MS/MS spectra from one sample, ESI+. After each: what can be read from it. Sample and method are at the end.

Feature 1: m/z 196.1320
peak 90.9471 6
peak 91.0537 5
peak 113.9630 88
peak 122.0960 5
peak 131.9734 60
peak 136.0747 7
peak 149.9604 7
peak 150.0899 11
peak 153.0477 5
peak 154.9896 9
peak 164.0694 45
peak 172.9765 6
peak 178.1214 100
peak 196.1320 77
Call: Ion formula C11H18NO2+; adduct and structure open. Some main peaks are unassigned, so the spectrum may be mixed. RT 5.7 min.

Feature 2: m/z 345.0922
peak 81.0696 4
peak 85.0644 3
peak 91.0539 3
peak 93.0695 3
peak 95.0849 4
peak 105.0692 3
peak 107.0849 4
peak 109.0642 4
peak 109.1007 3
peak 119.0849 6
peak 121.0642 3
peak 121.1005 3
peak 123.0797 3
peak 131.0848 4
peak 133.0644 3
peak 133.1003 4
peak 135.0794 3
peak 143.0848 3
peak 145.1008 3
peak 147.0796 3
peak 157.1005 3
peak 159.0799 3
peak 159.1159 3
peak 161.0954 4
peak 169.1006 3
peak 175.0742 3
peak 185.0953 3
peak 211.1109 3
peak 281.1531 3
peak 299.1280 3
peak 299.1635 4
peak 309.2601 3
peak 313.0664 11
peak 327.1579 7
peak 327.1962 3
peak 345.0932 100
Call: Best ion formula, uncertain: C16H18NaO7+. Confidence 0.57. RT 6.1 min.
Peaks: 345.0932: precursor; 313.0664: C15H14NaO6+; 185.0953: C13H13O+; 175.0742: C11H11O2+; 169.1006: C13H13+; 161.0954: C11H13O+; 159.1159: C12H15+; 159.0799: C11H11O+; 157.1005: C12H13+; 147.0796: C10H11O+; 145.1008: C11H13+; 143.0848: C11H11+; 135.0794: C9H11O+; 133.1003: C10H13+; 133.0644: C9H9O+; 131.0848: C10H11+; 123.0797: C8H11O+; 121.1005: C9H13+; 121.0642: C8H9O+; 119.0849: C9H11+; 109.1007: C8H13+; 109.0642: C7H9O+; 107.0849: C8H11+; 105.0692: C8H9+; 95.0849: C7H11+; 93.0695: C7H9+; 91.0539: C7H7+; 85.0644: C5H9O+; 81.0696: C6H9+

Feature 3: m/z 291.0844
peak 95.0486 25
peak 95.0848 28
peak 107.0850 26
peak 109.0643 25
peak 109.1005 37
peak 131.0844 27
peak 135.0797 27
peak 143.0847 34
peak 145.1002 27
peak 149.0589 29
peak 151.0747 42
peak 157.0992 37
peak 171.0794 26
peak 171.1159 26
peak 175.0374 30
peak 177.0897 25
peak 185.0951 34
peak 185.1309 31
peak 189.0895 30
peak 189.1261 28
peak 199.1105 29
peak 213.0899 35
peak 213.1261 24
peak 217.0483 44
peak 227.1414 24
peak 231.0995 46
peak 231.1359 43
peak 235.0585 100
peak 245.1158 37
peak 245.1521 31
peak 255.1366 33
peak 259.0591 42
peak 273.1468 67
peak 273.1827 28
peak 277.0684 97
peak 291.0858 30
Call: C15H15O6+; most likely C15H14O6 as [M+H]+. No structure assigned. Confidence 0.82. RT 6.1 min.
Peaks: 291.0858: precursor; 277.0684: C14H13O6+; 259.0591: C14H11O5+; 235.0585: C12H11O5+; 217.0483: C12H9O4+; 213.0899: C14H13O2+; 189.0895: C12H13O2+; 185.0951: C13H13O+; 177.0897: C11H13O2+; 175.0374: C10H7O3+; 171.0794: C12H11O+; 151.0747: C9H11O2+; 149.0589: C9H9O2+; 145.1002: C11H13+; 143.0847: C11H11+; 135.0797: C9H11O+; 131.0844: C10H11+; 109.0643: C7H9O+; 107.0850: C8H11+; 95.0848: C7H11+; 95.0486: C6H7O+

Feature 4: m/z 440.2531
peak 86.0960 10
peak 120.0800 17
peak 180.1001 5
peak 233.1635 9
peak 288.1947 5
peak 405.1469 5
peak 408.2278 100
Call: Ranked ion formulas (unconfirmed): C23H39NO5P+, score 0.56. Top candidate: [M+H]+ of C23H38NO5P. Under C23H39NO5P+: assigned ions: 408.2278 C22H35NO4P+, 288.1947 C18H26NO2+, 180.1001 C10H14NO2+, 120.0800 C8H10N+, 86.0960 C5H12N+. Neutral losses: CH4O to 408.2278. RT 5.8 min.

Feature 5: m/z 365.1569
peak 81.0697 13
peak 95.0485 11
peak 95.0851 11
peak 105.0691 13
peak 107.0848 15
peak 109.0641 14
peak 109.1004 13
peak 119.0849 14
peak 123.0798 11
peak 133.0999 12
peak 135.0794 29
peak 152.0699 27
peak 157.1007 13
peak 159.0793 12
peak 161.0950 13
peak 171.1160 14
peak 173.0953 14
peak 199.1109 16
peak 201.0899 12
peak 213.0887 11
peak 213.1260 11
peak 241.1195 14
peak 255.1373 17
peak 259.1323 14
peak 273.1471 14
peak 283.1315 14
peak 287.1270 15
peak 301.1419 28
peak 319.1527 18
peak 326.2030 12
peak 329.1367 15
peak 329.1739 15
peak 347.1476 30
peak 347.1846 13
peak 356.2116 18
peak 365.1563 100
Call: C19H25O7+; most likely C19H24O7 as [M+H]+. No structure assigned. Confidence 0.89. RT 5.6 min.
Peaks: 365.1563: precursor; 347.1476: C19H23O6+; 329.1367: C19H21O5+; 319.1527: C18H23O5+; 301.1419: C18H21O4+; 283.1315: C18H19O3+; 273.1471: C17H21O3+; 213.1260: C15H17O+; 213.0887: C14H13O2+; 201.0899: C13H13O2+; 199.1109: C14H15O+; 173.0953: C12H13O+; 171.1160: C13H15+; 161.0950: C11H13O+; 159.0793: C11H11O+; 157.1007: C12H13+; 135.0794: C9H11O+; 133.0999: C10H13+; 123.0798: C8H11O+; 119.0849: C9H11+; 109.1004: C8H13+; 109.0641: C7H9O+; 107.0848: C8H11+; 105.0691: C8H9+; 95.0851: C7H11+; 95.0485: C6H7O+; 81.0697: C6H9+

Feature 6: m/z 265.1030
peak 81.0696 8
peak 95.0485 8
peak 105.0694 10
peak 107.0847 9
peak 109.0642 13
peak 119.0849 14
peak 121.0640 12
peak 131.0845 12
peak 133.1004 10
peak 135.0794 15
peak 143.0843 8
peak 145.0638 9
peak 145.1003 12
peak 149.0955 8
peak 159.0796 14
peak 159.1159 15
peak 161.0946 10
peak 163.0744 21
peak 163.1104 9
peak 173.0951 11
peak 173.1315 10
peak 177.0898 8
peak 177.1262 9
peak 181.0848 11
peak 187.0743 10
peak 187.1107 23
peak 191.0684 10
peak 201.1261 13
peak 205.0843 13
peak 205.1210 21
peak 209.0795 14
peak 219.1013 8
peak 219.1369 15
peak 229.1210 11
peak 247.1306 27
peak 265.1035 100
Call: C12H18NaO5+; most likely C12H18O5 as [M+Na]+. No structure assigned. Confidence 0.86. RT 5.6 min.
Peaks: 265.1035: precursor; 209.0795: C11H13O4+; 205.0843: C12H13O3+; 191.0684: C11H11O3+; 187.0743: C12H11O2+; 181.0848: C10H13O3+; 177.0898: C11H13O2+; 173.0951: C12H13O+; 163.1104: C11H15O+; 163.0744: C10H11O2+; 161.0946: C11H13O+; 159.0796: C11H11O+; 149.0955: C10H13O+; 145.1003: C11H13+; 145.0638: C10H9O+; 143.0843: C11H11+; 135.0794: C9H11O+; 133.1004: C10H13+; 131.0845: C10H11+; 121.0640: C8H9O+; 119.0849: C9H11+; 109.0642: C7H9O+; 107.0847: C8H11+; 105.0694: C8H9+; 95.0485: C6H7O+; 81.0696: C6H9+

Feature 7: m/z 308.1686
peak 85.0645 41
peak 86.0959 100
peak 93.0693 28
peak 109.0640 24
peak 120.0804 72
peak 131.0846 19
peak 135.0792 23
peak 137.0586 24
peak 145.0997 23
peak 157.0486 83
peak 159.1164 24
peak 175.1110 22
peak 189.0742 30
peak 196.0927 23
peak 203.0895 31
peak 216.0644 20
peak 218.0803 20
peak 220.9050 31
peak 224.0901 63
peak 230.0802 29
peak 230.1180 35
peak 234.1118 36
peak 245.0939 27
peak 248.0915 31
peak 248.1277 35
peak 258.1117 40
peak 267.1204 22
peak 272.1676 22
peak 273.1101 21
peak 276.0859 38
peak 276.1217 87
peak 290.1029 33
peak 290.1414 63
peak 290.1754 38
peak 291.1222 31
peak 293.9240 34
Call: Small ions: 135.0792 C9H11O+, 131.0846 C10H11+, 120.0804 C8H10N+, 109.0640 C7H9O+, 93.0693 C7H9+, 86.0959 C5H12N+, 85.0645 C5H9O+. Often a marker: 120.0804 (phenylalanine immonium), 86.0959 (leucine or isoleucine immonium); isomers are possible. RT 5.5 min.

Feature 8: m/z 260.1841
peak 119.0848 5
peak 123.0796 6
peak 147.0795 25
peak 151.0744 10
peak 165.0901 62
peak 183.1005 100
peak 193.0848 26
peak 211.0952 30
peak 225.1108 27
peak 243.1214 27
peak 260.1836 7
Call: C13H26NO4+; most likely C13H22O4 as [M+NH4]+. No structure assigned. Confidence 0.84. RT 5.6 min.
Peaks: 260.1836: precursor; 183.1005: C10H15O3+; 165.0901: C10H13O2+; 147.0795: C10H11O+; 123.0796: C8H11O+; 119.0848: C9H11+

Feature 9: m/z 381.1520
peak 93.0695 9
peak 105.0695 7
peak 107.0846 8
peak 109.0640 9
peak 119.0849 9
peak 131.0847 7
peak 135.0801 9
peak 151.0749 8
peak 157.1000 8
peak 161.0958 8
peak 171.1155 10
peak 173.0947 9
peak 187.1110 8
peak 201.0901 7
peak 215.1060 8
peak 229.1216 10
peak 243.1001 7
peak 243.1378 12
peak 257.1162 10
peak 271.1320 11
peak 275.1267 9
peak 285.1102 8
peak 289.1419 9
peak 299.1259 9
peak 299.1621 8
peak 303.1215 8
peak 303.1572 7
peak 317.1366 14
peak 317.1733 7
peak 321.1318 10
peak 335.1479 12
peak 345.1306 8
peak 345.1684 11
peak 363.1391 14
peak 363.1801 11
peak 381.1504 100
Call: C19H25O8+; most likely C19H24O8 as [M+H]+. No structure assigned. Confidence 0.83. RT 5.7 min.
Peaks: 381.1504: precursor; 345.1306: C19H21O6+; 321.1318: C17H21O6+; 317.1366: C18H21O5+; 303.1572: C18H23O4+; 303.1215: C17H19O5+; 299.1259: C18H19O4+; 289.1419: C17H21O4+; 285.1102: C17H17O4+; 275.1267: C16H19O4+; 271.1320: C17H19O3+; 257.1162: C16H17O3+; 243.1001: C15H15O3+; 229.1216: C15H17O2+; 215.1060: C14H15O2+; 201.0901: C13H13O2+; 187.1110: C13H15O+; 173.0947: C12H13O+; 171.1155: C13H15+; 161.0958: C11H13O+; 157.1000: C12H13+; 151.0749: C9H11O2+; 135.0801: C9H11O+; 131.0847: C10H11+; 119.0849: C9H11+; 109.0640: C7H9O+; 107.0846: C8H11+; 105.0695: C8H9+; 93.0695: C7H9+

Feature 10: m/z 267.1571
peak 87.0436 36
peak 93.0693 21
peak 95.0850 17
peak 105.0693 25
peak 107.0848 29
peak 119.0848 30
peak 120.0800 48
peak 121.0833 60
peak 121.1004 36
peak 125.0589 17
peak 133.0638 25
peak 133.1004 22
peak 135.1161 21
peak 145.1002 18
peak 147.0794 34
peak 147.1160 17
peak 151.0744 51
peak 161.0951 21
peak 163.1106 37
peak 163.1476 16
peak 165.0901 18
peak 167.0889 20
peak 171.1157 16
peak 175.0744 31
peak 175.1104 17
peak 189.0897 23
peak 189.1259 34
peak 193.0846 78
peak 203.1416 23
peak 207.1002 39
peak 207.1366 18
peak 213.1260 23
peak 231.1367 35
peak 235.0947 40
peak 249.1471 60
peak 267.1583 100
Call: Neutral losses: H2O to 249.1471, 2 H2O to 231.1367, CH2O2 + H2O to 203.1416, C6H10O4 to 121.1004. Small ions: 165.0901 C10H13O2+, 163.1476 C12H19+, 163.1106 C11H15O+, 151.0744 C9H11O2+, 147.1160 C11H15+, 145.1002 C11H13+, 135.1161 C10H15+, 133.1004 C10H13+, 125.0589 C7H9O2+, 121.1004 C9H13+, 120.0800 C8H10N+, 119.0848 C9H11+, 107.0848 C8H11+, 105.0693 C8H9+, 95.0850 C7H11+, 93.0693 C7H9+, 87.0436 C4H7O2+. Often a marker: 120.0800 (phenylalanine immonium); isomers are possible. RT 6.2 min.

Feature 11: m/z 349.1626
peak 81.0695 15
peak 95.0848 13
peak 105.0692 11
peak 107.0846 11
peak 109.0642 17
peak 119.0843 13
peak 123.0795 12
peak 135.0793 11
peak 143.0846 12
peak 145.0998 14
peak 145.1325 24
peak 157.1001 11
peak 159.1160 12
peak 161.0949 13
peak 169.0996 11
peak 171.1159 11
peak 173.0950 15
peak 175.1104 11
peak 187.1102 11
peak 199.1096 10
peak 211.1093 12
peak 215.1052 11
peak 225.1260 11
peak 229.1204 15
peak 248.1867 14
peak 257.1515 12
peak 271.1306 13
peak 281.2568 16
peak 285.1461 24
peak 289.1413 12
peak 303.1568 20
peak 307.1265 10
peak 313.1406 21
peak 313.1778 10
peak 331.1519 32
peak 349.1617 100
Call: C19H25O6+; most likely C19H24O6 as [M+H]+. No structure assigned. Confidence 0.83. RT 5.8 min.
Peaks: 349.1617: precursor; 331.1519: C19H23O5+; 313.1406: C19H21O4+; 303.1568: C18H23O4+; 289.1413: C17H21O4+; 285.1461: C18H21O3+; 271.1306: C17H19O3+; 257.1515: C17H21O2+; 229.1204: C15H17O2+; 225.1260: C16H17O+; 215.1052: C14H15O2+; 199.1096: C14H15O+; 187.1102: C13H15O+; 175.1104: C12H15O+; 173.0950: C12H13O+; 171.1159: C13H15+; 169.0996: C13H13+; 161.0949: C11H13O+; 159.1160: C12H15+; 157.1001: C12H13+; 145.0998: C11H13+; 143.0846: C11H11+; 135.0793: C9H11O+; 123.0795: C8H11O+; 119.0843: C9H11+; 109.0642: C7H9O+; 107.0846: C8H11+; 105.0692: C8H9+; 95.0848: C7H11+; 81.0695: C6H9+

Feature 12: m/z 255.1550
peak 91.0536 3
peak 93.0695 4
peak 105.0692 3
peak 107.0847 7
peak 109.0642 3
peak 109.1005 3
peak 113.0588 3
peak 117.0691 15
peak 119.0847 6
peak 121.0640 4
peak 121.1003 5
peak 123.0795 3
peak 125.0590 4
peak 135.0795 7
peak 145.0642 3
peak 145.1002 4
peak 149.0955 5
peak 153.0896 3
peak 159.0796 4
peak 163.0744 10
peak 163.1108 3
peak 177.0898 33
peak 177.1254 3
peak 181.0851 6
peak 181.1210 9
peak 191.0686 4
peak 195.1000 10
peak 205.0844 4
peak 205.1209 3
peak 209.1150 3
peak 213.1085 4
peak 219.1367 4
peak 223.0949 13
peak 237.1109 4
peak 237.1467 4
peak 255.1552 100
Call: Neutral losses: C3H6 to 213.1085. RT 6.0 min.

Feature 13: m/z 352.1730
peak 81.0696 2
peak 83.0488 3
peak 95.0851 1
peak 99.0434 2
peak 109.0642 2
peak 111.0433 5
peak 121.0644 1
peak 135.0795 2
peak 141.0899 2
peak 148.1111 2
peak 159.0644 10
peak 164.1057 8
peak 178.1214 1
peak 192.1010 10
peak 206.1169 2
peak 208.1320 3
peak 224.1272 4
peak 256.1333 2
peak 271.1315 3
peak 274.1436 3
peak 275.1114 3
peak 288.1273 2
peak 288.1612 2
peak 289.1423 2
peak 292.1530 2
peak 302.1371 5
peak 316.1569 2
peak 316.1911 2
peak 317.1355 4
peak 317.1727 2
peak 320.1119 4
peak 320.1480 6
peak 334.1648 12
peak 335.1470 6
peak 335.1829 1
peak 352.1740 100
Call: Best ion formula, uncertain: C18H26NO6+. Confidence 0.81. RT 5.8 min.
Peaks: 352.1740: precursor; 335.1470: C18H23O6+; 320.1480: C17H22NO5+; 317.1355: C18H21O5+; 302.1371: C17H20NO4+; 292.1530: C16H22NO4+; 289.1423: C17H21O4+; 271.1315: C17H19O3+; 224.1272: C12H18NO3+; 208.1320: C12H18NO2+; 206.1169: C12H16NO2+; 192.1010: C11H14NO2+; 178.1214: C11H16NO+; 164.1057: C10H14NO+; 159.0644: C7H11O4+; 148.1111: C10H14N+; 141.0899: C8H13O2+; 135.0795: C9H11O+; 121.0644: C8H9O+; 111.0433: C6H7O2+; 109.0642: C7H9O+; 99.0434: C5H7O2+; 95.0851: C7H11+; 83.0488: C5H7O+; 81.0696: C6H9+

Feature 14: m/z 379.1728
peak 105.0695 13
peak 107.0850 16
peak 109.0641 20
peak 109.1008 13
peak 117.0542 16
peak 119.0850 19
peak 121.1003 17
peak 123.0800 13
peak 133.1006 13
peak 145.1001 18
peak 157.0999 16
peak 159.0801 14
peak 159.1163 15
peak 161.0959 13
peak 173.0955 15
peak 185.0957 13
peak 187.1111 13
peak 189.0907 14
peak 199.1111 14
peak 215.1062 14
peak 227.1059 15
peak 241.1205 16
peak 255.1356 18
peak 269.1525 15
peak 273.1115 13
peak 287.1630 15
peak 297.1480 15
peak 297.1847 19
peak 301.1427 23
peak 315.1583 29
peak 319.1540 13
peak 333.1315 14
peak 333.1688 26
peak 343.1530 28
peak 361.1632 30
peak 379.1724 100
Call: C20H27O7+; most likely C20H26O7 as [M+H]+. No structure assigned. Confidence 0.88. RT 6.0 min.
Peaks: 379.1724: precursor; 361.1632: C20H25O6+; 333.1315: C18H21O6+; 287.1630: C18H23O3+; 269.1525: C18H21O2+; 255.1356: C17H19O2+; 241.1205: C16H17O2+; 227.1059: C15H15O2+; 215.1062: C14H15O2+; 199.1111: C14H15O+; 189.0907: C12H13O2+; 187.1111: C13H15O+; 185.0957: C13H13O+; 173.0955: C12H13O+; 161.0959: C11H13O+; 159.1163: C12H15+; 159.0801: C11H11O+; 157.0999: C12H13+; 145.1001: C11H13+; 133.1006: C10H13+; 123.0800: C8H11O+; 121.1003: C9H13+; 119.0850: C9H11+; 117.0542: C5H9O3+; 109.1008: C8H13+; 109.0641: C7H9O+; 107.0850: C8H11+; 105.0695: C8H9+

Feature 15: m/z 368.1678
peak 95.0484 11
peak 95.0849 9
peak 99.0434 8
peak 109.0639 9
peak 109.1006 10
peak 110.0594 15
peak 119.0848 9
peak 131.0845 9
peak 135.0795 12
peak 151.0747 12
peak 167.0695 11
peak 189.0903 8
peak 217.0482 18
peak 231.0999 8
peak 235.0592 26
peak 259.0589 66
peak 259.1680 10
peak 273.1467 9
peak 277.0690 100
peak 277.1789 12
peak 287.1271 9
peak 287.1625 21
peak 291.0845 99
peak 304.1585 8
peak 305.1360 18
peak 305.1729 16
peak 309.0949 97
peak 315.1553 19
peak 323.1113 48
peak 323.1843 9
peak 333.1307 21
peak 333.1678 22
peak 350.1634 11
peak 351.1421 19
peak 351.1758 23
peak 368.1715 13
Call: Ion formula C18H26NO7+; adduct and structure open. This ion alone may not settle the call. Confidence 0.94. RT 6.1 min.
Peaks: 368.1715: precursor; 351.1421: C18H23O7+; 333.1307: C18H21O6+; 323.1113: C16H19O7+; 309.0949: C15H17O7+; 305.1360: C17H21O5+; 291.0845: C15H15O6+; 277.1789: C17H25O3+; 273.1467: C17H21O3+; 259.1680: C17H23O2+; 235.0592: C12H11O5+; 231.0999: C14H15O3+; 189.0903: C12H13O2+; 167.0695: C9H11O3+; 151.0747: C9H11O2+; 135.0795: C9H11O+; 131.0845: C10H11+; 119.0848: C9H11+; 110.0594: C6H8NO+; 109.1006: C8H13+; 109.0639: C7H9O+; 99.0434: C5H7O2+; 95.0849: C7H11+; 95.0484: C6H7O+

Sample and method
Source given for the study: environmental samples
MS platform: Q Exactive
Preparation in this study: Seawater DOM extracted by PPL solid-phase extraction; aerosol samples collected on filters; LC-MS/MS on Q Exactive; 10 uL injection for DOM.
Material: seawater dissolved organic matter
Bloom: 3
Setting: BEAST 2018 mesocosm experiment
Extract: PPL solid-phase extraction
Data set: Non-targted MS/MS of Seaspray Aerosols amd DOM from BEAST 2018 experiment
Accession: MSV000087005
